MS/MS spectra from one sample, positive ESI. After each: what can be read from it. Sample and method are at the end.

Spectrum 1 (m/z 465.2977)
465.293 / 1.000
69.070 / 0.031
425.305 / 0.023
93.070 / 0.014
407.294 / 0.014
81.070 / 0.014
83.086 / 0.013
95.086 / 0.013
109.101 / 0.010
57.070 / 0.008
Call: Small ions: 109.101 C8H13+, 95.086 C7H11+, 93.070 C7H9+, 83.086 C6H11+, 81.070 C6H9+, 69.070 C5H9+, 57.070 C4H9+. Formula: undetermined. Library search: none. Eluted at 469 s.

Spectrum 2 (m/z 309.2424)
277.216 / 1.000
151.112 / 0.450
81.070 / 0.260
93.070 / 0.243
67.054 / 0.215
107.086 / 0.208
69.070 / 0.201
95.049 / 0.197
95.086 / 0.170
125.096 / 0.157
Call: Probably FA 18:3;O methyl ester, C19H32O3, as [M+H]+. Confidence 0.75. Eluted at 470 s.
Assigned peaks: 67.054 C5H7+ | 69.070 C5H9+ | 81.070 C6H9+ | 93.070 C7H9+ | 95.049 C6H7O+ | 95.086 C7H11+ | 107.086 C8H11+ | 125.096 C8H13O+ loss of C11H20O2 | 151.112 C10H15O+ loss of C9H18O2 | 277.216 C18H29O2+ loss of CH4O

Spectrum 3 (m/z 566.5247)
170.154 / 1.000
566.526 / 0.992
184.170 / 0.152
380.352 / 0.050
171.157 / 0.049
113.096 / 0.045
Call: Likely formula C34H67N3O3 ([M+H]+, ion C34H68N3O3+). Confidence 0.86. Eluted at 469 s.
Assigned peaks: 113.096 C7H13O+ | 170.154 C10H20NO+ | 184.170 C11H22NO+ | 380.352 C24H46NO2+ loss of C10H22N2O | 566.526 C34H68N3O3+ precursor

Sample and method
Source: Alternaria
Mass spectrometer: Q Exactive
Material: fungal culture extract
Method: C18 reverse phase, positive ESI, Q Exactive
Extract: ethyl acetate
Time: 3 weeks
Data set: Chemical and Genetic Fungal Diversity
